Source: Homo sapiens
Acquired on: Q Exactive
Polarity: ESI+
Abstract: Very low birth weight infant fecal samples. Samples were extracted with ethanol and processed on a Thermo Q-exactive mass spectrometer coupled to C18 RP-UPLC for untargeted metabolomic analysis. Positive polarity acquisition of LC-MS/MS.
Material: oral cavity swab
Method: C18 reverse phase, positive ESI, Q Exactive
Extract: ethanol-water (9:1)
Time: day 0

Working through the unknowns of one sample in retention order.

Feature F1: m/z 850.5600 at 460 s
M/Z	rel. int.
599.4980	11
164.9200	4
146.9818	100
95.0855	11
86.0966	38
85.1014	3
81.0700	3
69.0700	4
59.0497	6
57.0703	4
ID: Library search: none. No formula scored well. Small ions: 95.0855 C7H11+, 86.0966 C5H12N+, 59.0497 C3H7O+.

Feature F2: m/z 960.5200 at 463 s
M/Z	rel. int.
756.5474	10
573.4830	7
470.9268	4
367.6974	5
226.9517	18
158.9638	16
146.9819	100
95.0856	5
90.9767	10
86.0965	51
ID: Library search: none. No formula scored well. Small ions: 95.0856 C7H11+, 86.0965 C5H12N+.

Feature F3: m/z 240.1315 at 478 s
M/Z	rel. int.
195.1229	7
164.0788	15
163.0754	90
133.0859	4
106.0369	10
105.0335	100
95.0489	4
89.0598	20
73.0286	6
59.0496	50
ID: Likely formula C13H18O4 ([M+H]+, ion C13H19O4+). The selected precursor is its M+1 isotope peak. (p = 0.92)
